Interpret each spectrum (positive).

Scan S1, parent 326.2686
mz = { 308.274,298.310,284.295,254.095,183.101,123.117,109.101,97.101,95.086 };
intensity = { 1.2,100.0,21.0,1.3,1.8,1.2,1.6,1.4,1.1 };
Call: Tentative composition C19H36NO3+. This scan alone may not settle the call. RT 19.1 min.

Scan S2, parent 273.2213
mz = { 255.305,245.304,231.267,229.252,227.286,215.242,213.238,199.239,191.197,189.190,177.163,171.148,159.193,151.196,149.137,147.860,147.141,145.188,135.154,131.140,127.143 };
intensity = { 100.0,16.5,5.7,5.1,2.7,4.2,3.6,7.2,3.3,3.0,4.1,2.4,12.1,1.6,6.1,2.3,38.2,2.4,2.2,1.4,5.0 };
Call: The ion is C19H29O+. This scan alone may not settle the call. Much of the strong signal is not assigned to this ion. RT 18.8 min.

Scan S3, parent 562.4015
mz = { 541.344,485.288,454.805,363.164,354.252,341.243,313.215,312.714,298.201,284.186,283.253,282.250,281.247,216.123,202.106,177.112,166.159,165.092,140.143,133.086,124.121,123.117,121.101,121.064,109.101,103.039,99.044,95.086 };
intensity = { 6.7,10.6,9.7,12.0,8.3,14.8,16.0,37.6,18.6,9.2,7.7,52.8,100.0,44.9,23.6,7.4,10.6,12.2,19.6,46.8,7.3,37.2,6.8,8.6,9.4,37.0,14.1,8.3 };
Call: Low-mass fragments fit 166.159 C11H20N+, 165.092 C10H13O2+, 140.143 C9H18N+, 123.117 C9H15+, 103.039 C4H7O3+. No confident formula. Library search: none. RT 18.9 min.

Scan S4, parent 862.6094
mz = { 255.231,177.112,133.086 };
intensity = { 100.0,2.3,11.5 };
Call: Likely CCCCCCCCCCCCCC(=O)OCCOCCOCCOCCOCCOCCOCCOCCOCCOCCOCCOCCOCCOCCO or a close isomer (C42H84O16, [M+NH4]+). RT 19.2 min.
Structure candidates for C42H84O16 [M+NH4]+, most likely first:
CCCCCCCCCCCCCC(=O)OCCOCCOCCOCCOCCOCCOCCOCCOCCOCCOCCOCCOCCOCCO: 0.76
other: 0.24

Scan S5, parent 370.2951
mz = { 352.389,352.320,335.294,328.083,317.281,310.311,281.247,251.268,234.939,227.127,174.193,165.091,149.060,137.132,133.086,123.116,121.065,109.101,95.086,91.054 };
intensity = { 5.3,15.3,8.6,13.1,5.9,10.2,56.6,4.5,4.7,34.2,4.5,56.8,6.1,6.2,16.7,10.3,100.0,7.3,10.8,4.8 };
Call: Ion C21H40NO4+, likely [M+NH4]+ of C21H36O4; structure open. RT 18.6 min.

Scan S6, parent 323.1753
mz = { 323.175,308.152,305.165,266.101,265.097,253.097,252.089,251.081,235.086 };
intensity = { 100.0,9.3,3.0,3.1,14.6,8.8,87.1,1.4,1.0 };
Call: Tentatively 1-(methylamino)-4-(pentylamino)anthracene-9,10-dione, CCCCCNc1ccc(NC)c2c1C(=O)c1ccccc1C2=O or a related isomer (C20H22N2O2, [M+H]+). RT 19.1 min.
Structure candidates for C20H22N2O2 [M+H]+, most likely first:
1-(methylamino)-4-(pentylamino)anthracene-9,10-dione, CCCCCNc1ccc(NC)c2c1C(=O)c1ccccc1C2=O: 0.13
other: 0.87

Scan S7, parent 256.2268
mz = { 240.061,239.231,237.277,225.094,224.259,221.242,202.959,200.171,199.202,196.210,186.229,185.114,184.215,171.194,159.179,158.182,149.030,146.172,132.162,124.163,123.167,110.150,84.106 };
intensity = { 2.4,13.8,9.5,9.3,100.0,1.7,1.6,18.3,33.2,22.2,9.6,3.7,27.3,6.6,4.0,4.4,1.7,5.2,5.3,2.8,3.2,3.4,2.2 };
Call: Tentative composition C15H30NO2+. Much of the strong signal is not assigned to this ion. RT 18.9 min.

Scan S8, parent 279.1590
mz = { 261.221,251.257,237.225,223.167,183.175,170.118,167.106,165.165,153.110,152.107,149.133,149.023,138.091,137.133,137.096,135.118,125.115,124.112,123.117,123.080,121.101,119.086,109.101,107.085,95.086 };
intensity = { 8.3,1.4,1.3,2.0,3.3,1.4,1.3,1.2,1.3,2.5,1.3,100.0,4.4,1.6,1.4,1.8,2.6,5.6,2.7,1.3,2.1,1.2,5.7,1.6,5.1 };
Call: Ion C16H23O4+, likely [M+H]+ of C16H22O4; structure open. RT 18.8 min.
Structure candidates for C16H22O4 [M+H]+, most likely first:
Dibutyl phthalate, CCCCOC(=O)c1ccccc1C(=O)OCCCC: 0.30
Diisobutyl phthalate, CC(C)COC(=O)c1ccccc1C(=O)OCC(C)C: 0.07
MEHP, CCCCC(CC)COC(=O)c1ccccc1C(=O)O: 0.05
other: 0.58

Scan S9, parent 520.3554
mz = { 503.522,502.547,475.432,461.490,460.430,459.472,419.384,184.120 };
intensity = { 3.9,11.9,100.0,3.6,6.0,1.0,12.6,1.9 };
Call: Tentative composition C30H51NO4P+. This scan alone may not settle the call. Much of the strong signal is not assigned to this ion. RT 18.8 min.

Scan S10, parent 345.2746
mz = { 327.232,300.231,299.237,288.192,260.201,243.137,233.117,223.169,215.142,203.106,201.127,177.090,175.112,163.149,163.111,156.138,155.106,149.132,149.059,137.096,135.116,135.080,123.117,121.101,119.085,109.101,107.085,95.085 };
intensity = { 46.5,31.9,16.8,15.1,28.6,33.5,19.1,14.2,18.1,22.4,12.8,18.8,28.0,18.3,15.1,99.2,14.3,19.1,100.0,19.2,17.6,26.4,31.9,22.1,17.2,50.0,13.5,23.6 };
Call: Tentative composition C21H38NaO2+. This ion alone may not settle the call. RT 18.5 min.

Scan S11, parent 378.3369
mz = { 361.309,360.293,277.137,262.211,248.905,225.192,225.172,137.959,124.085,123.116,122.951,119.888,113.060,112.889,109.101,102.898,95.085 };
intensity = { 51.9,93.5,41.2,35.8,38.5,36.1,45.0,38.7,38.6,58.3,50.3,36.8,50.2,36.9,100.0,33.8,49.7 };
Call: The ion is C24H44NO2+. RT 19.0 min.

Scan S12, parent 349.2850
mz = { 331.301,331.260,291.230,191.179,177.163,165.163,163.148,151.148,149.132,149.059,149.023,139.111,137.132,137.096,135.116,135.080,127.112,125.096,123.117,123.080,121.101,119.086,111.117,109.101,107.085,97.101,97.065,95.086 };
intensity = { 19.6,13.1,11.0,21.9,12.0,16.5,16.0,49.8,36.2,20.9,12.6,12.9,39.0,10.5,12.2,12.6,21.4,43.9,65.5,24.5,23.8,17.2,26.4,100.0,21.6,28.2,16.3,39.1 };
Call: Low-mass fragments fit 151.148 C11H19+, 137.132 C10H17+, 123.117 C9H15+, 109.101 C8H13+, 95.086 C7H11+. Tentative formulas, best first: C21H37N2O2+ (score 0.32, explains 96%). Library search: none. RT 19.3 min.

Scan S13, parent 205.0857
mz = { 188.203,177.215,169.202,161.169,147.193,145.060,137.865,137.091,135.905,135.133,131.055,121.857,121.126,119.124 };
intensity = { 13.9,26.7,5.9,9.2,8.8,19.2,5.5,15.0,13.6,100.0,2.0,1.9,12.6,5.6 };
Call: The ion is C12H13O3+. This scan alone may not settle the call. Much of the strong signal is not assigned to this ion. RT 18.8 min.

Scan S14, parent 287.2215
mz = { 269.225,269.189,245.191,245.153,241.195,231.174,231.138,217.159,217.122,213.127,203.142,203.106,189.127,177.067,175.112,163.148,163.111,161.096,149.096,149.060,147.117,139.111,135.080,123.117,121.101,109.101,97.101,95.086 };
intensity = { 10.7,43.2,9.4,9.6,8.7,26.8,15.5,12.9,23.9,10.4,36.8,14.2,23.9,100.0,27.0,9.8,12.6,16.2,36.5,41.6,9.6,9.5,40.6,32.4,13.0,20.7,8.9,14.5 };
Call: Tentative composition C16H31O4+. The call may need more than this one scan. RT 18.4 min.

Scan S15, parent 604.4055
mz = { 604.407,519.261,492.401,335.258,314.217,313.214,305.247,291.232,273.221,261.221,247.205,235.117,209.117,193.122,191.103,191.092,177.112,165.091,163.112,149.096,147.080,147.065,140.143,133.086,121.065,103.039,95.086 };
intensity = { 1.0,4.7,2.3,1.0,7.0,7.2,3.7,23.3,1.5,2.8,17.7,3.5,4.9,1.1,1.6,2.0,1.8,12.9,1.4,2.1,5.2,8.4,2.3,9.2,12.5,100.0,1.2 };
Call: [M+NH4]+ of C31H54O10; best candidate, uncertain: CCCCCCCCCc1ccc(OCCOCCOCCOCCOCCOCCOCCOCC(=O)O)cc1. RT 19.1 min.
Structure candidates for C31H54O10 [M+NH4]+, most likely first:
CCCCCCCCCc1ccc(OCCOCCOCCOCCOCCOCCOCCOCC(=O)O)cc1: 0.64
CCC(C)CCC(CC)c1ccc(OCCOCCOCCOCCOCCOCCOCCOCC(=O)O)cc1: 0.06
other: 0.30

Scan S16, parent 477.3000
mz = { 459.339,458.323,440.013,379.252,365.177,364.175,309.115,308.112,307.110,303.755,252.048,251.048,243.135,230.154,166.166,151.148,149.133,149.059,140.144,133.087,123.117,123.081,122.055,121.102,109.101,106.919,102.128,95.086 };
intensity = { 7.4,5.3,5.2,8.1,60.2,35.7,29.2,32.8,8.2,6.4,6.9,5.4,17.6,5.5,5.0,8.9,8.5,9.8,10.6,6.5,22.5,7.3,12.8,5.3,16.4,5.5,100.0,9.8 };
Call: Low-mass fragments fit 140.144 C9H18N+, 123.117 C9H15+, 109.101 C8H13+, 102.128 C6H16N+, 95.086 C7H11+. No confident formula. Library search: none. RT 19.1 min.

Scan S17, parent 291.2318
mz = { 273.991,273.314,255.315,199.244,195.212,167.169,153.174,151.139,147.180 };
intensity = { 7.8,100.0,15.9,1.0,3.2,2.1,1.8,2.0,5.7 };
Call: The ion is C19H31O2+. This scan alone may not settle the call. Much of the strong signal is not assigned to this ion. RT 18.9 min.

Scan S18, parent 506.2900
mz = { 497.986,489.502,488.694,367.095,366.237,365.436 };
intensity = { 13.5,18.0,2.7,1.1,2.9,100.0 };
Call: The ion is C24H45NO8P+. This scan alone may not settle the call. Much of the strong signal is not assigned to this ion. RT 18.7 min.

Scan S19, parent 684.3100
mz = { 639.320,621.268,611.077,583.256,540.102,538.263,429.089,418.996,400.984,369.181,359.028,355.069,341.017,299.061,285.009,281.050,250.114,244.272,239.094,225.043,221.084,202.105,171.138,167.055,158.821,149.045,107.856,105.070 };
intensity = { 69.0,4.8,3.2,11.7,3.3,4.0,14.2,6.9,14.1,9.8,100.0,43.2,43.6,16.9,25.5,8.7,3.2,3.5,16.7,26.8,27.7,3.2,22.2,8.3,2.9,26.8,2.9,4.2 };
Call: Reads as siloxane background ion. RT 19.2 min.

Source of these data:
Organism or sample type: Homo sapiens
Acquired on: LTQ Orbitrap Velos
Sample metadata: treatment: mock infection; method: lipidomics LC-MS/MS positive mode, HSS T3 column, LTQ Orbitrap Velos; material: primary human airway epithelial cells; time: 48 h
Data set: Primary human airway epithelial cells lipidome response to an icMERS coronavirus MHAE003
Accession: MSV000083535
